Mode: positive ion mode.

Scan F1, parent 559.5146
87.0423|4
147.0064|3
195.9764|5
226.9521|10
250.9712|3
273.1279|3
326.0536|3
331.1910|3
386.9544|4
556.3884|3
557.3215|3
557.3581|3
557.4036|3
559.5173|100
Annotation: Ion formula probably C34H68N2NaO2+. Another ion of the same compound would help confirm this. Retention time: 10.3 min.

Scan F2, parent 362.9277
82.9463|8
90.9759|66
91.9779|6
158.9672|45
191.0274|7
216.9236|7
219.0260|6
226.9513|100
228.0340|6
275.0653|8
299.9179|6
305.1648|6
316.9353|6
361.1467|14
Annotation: Likely inorganic or metal-containing ion. Retention time: 10.4 min.

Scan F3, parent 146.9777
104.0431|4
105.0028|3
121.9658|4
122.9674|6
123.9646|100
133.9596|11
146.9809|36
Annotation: Likely inorganic or metal-containing ion. Retention time: 10.2 min.

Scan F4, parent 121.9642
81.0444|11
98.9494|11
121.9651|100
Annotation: Likely inorganic or metal-containing ion. This scan alone may not settle the call. Retention time: 10.1 min.

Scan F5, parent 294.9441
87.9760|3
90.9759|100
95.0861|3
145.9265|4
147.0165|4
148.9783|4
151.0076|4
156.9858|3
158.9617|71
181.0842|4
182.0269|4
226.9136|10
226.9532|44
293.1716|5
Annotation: Probably not a sample metabolite as such: salt cluster ion, C4O4F6Na3+. Retention time: 10.5 min.

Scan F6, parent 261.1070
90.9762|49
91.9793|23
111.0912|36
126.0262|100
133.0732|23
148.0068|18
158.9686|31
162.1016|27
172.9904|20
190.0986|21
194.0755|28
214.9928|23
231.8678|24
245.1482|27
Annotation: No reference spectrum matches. Formula: undetermined. Small ions: 162.1016 C9H12N3+, 111.0912 C6H11N2+. Retention time: 10.5 min.

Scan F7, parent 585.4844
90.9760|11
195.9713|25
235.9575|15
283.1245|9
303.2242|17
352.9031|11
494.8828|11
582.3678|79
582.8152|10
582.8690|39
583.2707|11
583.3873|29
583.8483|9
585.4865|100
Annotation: Ion formula probably C36H66NaO4+. This scan alone may not settle the call. Some main peaks are unassigned, so the spectrum may be mixed. Retention time: 10.1 min.

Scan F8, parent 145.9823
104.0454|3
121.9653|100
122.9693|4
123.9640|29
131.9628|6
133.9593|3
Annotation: Likely inorganic or metal-containing ion. Retention time: 10.5 min.

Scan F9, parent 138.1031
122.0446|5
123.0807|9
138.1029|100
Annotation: Ion formula probably C7H12N3+. This scan alone may not settle the call. Retention time: 10.2 min.

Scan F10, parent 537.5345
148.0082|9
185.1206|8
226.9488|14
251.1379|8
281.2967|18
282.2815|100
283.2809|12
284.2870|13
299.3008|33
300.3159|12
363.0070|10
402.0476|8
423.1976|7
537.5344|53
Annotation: Ion formula probably C34H69N2O2+. This scan alone may not settle the call. Retention time: 10.3 min.

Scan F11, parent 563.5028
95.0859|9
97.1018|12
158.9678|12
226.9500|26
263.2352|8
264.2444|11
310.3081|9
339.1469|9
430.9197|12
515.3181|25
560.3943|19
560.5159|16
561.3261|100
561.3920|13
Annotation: The ion is C36H67O4+. This scan alone may not settle the call. Some main peaks are unassigned, so the spectrum may be mixed. Retention time: 10.1 min.

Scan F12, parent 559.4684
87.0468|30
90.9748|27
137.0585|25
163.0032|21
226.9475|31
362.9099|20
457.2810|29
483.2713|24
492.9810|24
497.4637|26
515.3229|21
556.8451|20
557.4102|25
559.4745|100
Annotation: Ion formula probably C36H63O4+. This scan alone may not settle the call. Retention time: 10.2 min.

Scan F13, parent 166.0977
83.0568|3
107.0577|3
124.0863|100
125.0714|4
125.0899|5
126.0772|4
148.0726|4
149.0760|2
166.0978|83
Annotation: C8H12N3O+; most likely C8H11N3O as [M+H]+. No structure assigned. This scan alone may not settle the call. Retention time: 10.1 min.
Peak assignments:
  166.0978: C8H12N3O+ (precursor)
  125.0714: C6H9N2O+
  124.0863: C6H10N3+

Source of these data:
Organism or sample type: Homo sapiens
Instrument: impact
Extract: ethanol-water (9:1)
Clinical group: healthy
Method: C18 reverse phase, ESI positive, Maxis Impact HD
Time: day 24
Material: feces
Study: Malawi Legume Study
